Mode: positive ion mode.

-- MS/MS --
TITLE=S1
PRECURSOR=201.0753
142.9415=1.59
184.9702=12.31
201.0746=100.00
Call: Reads as inorganic or metal-containing ion. A better scan would help confirm this. tR 63 s.

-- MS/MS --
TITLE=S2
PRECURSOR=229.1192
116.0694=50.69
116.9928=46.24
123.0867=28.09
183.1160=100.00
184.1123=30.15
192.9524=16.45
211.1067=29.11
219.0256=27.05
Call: Ion formula C10H17N2O4+; adduct and structure open. A better scan would help confirm this. tR 70 s.

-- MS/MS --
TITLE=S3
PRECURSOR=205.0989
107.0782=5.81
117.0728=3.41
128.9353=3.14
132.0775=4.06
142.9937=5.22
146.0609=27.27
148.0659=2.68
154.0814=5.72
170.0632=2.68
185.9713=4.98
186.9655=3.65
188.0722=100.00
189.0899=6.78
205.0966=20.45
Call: Likely formula C11H12N2O2 ([M+H]+, ion C11H13N2O2+). tR 63 s.
Annotated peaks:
  146.0609 = C9H8NO+ (loss of C2H5NO)
  188.0722 = C11H10NO2+ (loss of NH3)
  205.0966 = precursor
Structure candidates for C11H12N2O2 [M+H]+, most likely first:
  Tryptophan, NC(Cc1c[nH]c2ccccc12)C(=O)O 0.29
  2-(1H-indol-3-ylmethylamino)acetic acid, O=C(O)CNCc1c[nH]c2ccccc12 0.04
  other 0.67

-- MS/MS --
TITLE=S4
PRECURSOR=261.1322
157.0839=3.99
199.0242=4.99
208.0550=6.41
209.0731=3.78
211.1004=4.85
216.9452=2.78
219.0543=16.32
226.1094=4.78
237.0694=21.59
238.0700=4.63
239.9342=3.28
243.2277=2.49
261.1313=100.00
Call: Best ion formula, uncertain: C10H22NaO6+. This ion alone may not settle the call. tR 62 s.

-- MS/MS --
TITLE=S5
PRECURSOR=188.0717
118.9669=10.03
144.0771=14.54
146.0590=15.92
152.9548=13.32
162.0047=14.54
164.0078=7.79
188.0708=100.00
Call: Ion formula C11H10NO2+; adduct and structure open. A better scan would help confirm this. tR 69 s.

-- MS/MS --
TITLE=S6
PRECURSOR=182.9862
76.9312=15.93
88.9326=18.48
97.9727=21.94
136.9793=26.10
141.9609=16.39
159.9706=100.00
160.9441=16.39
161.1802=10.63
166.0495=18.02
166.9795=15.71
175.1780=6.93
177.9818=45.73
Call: Reads as inorganic or metal-containing ion. tR 75 s.

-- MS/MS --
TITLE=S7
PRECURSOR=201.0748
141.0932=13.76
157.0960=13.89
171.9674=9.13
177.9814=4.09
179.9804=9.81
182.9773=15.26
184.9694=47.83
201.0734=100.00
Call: Reads as inorganic or metal-containing ion. A better scan would help confirm this. tR 69 s.

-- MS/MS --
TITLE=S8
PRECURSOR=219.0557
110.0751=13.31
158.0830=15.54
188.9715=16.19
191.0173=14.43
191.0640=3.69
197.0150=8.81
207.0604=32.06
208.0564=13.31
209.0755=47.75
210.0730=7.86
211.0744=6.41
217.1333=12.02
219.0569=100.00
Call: Best ion formula, uncertain: C14H7N2O+. This ion alone may not settle the call. Much of the strong signal is not assigned to this ion. tR 66 s.

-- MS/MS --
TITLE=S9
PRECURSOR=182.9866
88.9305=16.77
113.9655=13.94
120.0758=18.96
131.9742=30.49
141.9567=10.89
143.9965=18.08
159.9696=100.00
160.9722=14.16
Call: Reads as inorganic or metal-containing ion. tR 74 s.

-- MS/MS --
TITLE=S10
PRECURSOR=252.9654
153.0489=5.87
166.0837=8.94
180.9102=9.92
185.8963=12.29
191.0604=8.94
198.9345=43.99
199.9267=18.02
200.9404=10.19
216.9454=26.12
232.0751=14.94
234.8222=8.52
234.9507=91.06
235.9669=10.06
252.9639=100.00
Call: Reads as inorganic or metal-containing ion. tR 65 s.

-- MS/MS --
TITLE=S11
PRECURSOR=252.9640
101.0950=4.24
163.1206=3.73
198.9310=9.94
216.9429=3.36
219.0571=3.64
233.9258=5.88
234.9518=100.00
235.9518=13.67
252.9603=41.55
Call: Reads as inorganic or metal-containing ion. tR 72 s.

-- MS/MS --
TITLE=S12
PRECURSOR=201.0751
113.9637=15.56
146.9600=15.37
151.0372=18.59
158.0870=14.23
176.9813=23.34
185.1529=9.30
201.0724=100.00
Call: Reads as inorganic or metal-containing ion. A better scan would help confirm this. tR 61 s.

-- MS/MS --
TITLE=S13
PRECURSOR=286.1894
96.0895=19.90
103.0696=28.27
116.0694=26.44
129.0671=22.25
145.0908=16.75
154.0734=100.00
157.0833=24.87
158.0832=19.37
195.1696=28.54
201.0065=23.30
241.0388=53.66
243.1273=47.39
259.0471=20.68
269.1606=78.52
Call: Best ion formula, uncertain: C11H28NO7+. A better scan would help confirm this. Much of the strong signal is not assigned to this ion. tR 59 s.

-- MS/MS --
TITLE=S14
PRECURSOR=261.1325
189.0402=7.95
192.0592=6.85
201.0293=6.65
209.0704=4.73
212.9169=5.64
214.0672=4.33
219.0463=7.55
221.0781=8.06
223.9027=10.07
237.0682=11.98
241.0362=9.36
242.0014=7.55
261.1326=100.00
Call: Best ion formula, uncertain: C10H22NaO6+. This ion alone may not settle the call. tR 64 s.

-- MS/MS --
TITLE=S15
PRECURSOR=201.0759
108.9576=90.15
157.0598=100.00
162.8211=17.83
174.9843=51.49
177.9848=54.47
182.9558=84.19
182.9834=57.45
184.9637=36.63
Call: Reads as inorganic or metal-containing ion. A better scan would help confirm this. tR 65 s.

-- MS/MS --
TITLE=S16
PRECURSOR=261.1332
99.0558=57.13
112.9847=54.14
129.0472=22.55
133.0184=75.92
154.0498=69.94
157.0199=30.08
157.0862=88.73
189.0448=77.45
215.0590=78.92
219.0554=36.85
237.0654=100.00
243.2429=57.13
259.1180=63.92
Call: Best ion formula, uncertain: C10H22NaO6+. This ion alone may not settle the call. tR 61 s.

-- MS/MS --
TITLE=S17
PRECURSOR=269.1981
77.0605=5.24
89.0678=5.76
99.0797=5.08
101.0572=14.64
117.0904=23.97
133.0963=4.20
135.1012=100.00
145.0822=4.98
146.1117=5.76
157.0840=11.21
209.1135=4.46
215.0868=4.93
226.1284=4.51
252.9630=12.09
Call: Ion formula C12H29O6+; adduct and structure open. A better scan would help confirm this. tR 53 s.
Annotated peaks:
  77.0605 = C3H9O2+
  99.0797 = C6H11O+
  117.0904 = C6H13O2+
  135.1012 = C6H15O3+

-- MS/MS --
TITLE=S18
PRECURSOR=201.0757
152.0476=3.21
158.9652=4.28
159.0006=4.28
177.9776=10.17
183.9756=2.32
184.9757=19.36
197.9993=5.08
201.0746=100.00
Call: Reads as inorganic or metal-containing ion. A better scan would help confirm this. tR 70 s.

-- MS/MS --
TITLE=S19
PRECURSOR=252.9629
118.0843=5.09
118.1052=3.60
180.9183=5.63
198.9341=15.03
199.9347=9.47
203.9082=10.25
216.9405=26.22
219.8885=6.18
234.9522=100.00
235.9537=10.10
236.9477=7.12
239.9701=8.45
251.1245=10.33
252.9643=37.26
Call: Reads as inorganic or metal-containing ion. tR 71 s.

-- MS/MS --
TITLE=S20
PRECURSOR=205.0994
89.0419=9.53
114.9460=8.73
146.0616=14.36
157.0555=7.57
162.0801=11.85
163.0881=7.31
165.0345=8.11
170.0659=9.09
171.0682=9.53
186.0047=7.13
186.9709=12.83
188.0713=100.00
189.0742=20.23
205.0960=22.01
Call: Likely formula C11H12N2O2 ([M+H]+, ion C11H13N2O2+). tR 62 s.
Annotated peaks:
  146.0616 = C9H8NO+ (loss of C2H5NO)
  163.0881 = C9H11N2O+ (loss of C2H2O)
  188.0713 = C11H10NO2+ (loss of NH3)
  205.0960 = precursor
Structure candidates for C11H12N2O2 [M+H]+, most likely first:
  2-(1H-indol-3-ylmethylamino)acetic acid, O=C(O)CNCc1c[nH]c2ccccc12 0.19
  Tryptophan, NC(Cc1c[nH]c2ccccc12)C(=O)O 0.04
  other 0.77

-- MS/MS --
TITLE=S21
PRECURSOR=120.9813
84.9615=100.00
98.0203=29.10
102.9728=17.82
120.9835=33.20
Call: Reads as inorganic or metal-containing ion. tR 68 s.

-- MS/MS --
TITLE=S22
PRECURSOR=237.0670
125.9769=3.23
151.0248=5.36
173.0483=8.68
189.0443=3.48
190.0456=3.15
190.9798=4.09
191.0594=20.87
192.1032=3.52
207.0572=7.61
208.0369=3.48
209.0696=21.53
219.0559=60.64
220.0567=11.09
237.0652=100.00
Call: Likely formula C14H8N2O2 ([M+H]+, ion C14H9N2O2+). A better scan would help confirm this. tR 48 s.
Annotated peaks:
  191.0594 = C13H7N2+ (loss of CH2O2)
  207.0572 = C13H7N2O+ (loss of CH2O)
  209.0696 = C13H9N2O+ (loss of CO)
  237.0652 = precursor
Structure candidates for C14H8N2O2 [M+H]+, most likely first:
  O=c1[nH]c2cc3c4c(cccc4c2[nH]c1=O)C=C3 0.22
  O=c1ccc2nc(O)cc3c4ccccc4n1c23 0.09
  O=c1cccc(C#CC#Cc2cccc(=O)[nH]2)[nH]1 0.07
  other 0.62

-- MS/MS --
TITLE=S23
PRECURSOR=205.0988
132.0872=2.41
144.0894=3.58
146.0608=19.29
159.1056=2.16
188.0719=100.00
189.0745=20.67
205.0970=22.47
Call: [M+H]+ of C11H12N2O2, probably Tryptophan, NC(Cc1c[nH]c2ccccc12)C(=O)O. Class: Indoles and derivatives. tR 65 s.
Annotated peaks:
  146.0608 = C9H8NO+ (loss of C2H5NO)
  188.0719 = C11H10NO2+ (loss of NH3)
  205.0970 = precursor
Structure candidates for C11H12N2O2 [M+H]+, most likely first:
  Tryptophan, NC(Cc1c[nH]c2ccccc12)C(=O)O 0.77
  other 0.23

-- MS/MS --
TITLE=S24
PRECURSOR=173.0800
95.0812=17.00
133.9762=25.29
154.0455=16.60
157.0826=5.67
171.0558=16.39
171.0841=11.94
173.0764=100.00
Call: Best ion formula, uncertain: C6H14NaO4+. This ion alone may not settle the call. tR 73 s.

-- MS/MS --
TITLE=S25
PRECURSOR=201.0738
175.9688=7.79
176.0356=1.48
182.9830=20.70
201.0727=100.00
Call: Reads as inorganic or metal-containing ion. A better scan would help confirm this. tR 63 s.

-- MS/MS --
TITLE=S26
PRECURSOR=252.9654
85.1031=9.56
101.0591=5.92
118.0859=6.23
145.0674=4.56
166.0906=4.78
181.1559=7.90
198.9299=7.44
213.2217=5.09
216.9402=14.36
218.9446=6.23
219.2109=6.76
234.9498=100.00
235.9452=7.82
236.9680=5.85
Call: Reads as inorganic or metal-containing ion. A better scan would help confirm this. tR 68 s.

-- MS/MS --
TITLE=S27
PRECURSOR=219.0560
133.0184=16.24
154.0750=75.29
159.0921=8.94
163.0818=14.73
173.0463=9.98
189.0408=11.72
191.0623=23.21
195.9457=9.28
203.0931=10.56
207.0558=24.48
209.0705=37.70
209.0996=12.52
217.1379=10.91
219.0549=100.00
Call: Best ion formula, uncertain: C14H7N2O+. This ion alone may not settle the call. Much of the strong signal is not assigned to this ion. tR 63 s.

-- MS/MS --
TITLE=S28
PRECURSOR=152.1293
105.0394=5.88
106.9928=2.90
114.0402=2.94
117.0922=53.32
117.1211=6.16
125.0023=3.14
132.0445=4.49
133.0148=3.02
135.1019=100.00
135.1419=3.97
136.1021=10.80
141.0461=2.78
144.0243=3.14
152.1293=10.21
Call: Likely formula C6H14O3 ([M+NH4]+, ion C6H18NO3+). A better scan would help confirm this. tR 53 s.
Annotated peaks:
  117.0922 = C6H13O2+ (loss of H2O + NH3)
  135.1019 = C6H15O3+ (loss of NH3)
  152.1293 = precursor
Structure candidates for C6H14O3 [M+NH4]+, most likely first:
  2-(2-Ethoxyethoxy)ethanol, CCOCCOCCO 0.25
  1,1'-oxydi-2-propanol, CC(O)COCC(C)O 0.05
  3-(3-hydroxypropoxy)propan-1-ol, OCCCOCCCO 0.04
  other 0.66

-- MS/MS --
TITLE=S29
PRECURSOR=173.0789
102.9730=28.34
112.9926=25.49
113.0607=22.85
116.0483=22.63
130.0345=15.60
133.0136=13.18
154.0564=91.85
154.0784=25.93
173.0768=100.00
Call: Best ion formula, uncertain: C6H14NaO4+. This ion alone may not settle the call. Much of the strong signal is not assigned to this ion. tR 74 s.

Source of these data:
Species: Homo sapiens
MS platform: maXis
This injection: material: facial skin swab; method: C18 reverse phase, ESI positive, maXis; extract: ethanol-water 1:1; clinical group: healthy
Study: Shiseido skin samples
Tags: skin, beauty products
